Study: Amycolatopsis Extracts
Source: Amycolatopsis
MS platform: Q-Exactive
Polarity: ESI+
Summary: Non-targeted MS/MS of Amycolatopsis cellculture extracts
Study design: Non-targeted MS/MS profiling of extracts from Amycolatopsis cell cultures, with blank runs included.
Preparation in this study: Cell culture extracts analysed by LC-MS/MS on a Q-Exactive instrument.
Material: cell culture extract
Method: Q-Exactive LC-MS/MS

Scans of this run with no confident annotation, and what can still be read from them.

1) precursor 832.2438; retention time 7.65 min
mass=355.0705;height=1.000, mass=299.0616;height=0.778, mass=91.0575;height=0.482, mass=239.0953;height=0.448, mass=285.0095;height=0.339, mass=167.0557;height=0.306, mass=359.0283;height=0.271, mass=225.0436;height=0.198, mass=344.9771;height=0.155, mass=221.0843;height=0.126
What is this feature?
Likely siloxane background ion. (p = 0.95)

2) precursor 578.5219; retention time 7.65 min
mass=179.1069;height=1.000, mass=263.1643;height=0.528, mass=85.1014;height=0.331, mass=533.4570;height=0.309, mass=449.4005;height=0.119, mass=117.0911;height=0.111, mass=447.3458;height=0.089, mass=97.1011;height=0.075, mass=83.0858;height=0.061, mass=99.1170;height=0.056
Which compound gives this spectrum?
By mass alone: 99.1170 C7H15+, 97.1011 C7H13+, 85.1014 C6H13+, 83.0858 C6H11+. No confident formula. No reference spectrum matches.

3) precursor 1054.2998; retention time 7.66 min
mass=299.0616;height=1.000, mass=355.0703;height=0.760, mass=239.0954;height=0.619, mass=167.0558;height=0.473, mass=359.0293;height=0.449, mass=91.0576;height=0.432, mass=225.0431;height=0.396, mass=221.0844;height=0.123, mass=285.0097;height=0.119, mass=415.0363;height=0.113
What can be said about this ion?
Likely siloxane background ion. (p = 0.95)

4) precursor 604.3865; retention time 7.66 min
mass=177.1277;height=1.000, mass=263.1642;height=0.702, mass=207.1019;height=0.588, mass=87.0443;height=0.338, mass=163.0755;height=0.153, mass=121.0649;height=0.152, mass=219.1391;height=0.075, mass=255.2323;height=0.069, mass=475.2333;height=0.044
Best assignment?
[M+NH4]+ of C34H50O8, probably Cc1cc(CCC(=O)OCCOCCOCCOC(=O)CCc2cc(C)c(O)c(C(C)(C)C)c2)cc(C(C)(C)C)c1O. Class: Benzene and substituted derivatives. (p = 0.84).
Possible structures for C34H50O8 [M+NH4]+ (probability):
- Cc1cc(CCC(=O)OCCOCCOCCOC(=O)CCc2cc(C)c(O)c(C(C)(C)C)c2)cc(C(C)(C)C)c1O: 84%
- none of these: 16%
Fragment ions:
- 87.0443 = C4H7O2+
- 121.0649 = C8H9O+
- 163.0755 = C10H11O2+
- 177.1277 = C12H17O+ from *Cc1cc(C)c(O)c(C(C)(C)C)c1
- 207.1019 = C12H15O3+
- 219.1391 = C14H19O2+ from *C(=O)CCc1cc(C)c(O)c(C(C)(C)C)c1
- 255.2323 = C16H31O2+
- 263.1642 = C16H23O3+ from *CCOC(=O)CCc1cc(C)c(O)c(C(C)(C)C)c1
- 475.2333 = C26H35O8+

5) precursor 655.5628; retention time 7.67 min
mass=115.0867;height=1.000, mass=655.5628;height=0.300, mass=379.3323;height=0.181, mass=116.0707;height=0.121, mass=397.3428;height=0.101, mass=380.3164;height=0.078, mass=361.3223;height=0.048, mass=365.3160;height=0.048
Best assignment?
C38H75N2O6+; most likely C38H74N2O6 as [M+H]+. No structure assigned. Class: Carboxylic acids and derivatives. (p = 0.87).
Possible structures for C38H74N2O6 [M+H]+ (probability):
- CC(C)CCCCCCCCCCCCC(CC(=O)NC(CCCN)C(=O)O)OC(=O)CC(O)CCCCCCCCCC(C)C (in silico): 9%
- CC(C)CCCCCCCCCCCC(O)CC(=O)NC(CCCN)C(=O)OC(CCCCCCCCCCC(C)C)CC(=O)O (in silico): 3%
- none of these: 88%
Fragment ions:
- 115.0867 = C5H11N2O+
- 116.0707 = C5H10NO2+
- 365.3160 = C22H41N2O2+
- 379.3323 = C23H43N2O2+
- 380.3164 = C23H42NO3+
- 397.3428 = C23H45N2O3+
- 655.5628 = C38H75N2O6+ precursor

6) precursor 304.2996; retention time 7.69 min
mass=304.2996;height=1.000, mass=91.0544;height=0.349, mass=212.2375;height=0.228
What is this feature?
Benzododecinium, CCCCCCCCCCCC[N+](C)(C)Cc1ccccc1 or a close isomer (C21H38N, [M]+). Class: Benzene and substituted derivatives. (p = 0.96).
Possible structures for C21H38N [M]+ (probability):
- Benzododecinium, CCCCCCCCCCCC[N+](C)(C)Cc1ccccc1: 48%
- none of these: 52%
Fragment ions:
- 91.0544 = C7H7+
- 212.2375 = C14H30N+ (C7H8 lost)
- 304.2996 = C21H38N+ precursor

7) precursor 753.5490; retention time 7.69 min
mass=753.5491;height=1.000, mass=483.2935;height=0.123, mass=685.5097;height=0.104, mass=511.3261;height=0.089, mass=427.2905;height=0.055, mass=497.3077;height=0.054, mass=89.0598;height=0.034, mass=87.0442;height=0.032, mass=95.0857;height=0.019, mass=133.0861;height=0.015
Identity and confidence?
By mass alone: 133.0861 C6H13O3+, 95.0857 C7H11+, 89.0598 C4H9O2+, 87.0442 C4H7O2+. Commonly read as 89.0598 (polyethylene glycol unit), though other structures fit. No confident formula. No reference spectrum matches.

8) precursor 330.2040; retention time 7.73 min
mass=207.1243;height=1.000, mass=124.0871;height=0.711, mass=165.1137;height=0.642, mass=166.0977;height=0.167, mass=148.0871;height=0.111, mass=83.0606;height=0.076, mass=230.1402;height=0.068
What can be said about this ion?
By mass alone: 83.0606 C4H7N2+. Tentative formulas, best first: C16H24N7O+ 0.11. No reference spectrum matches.
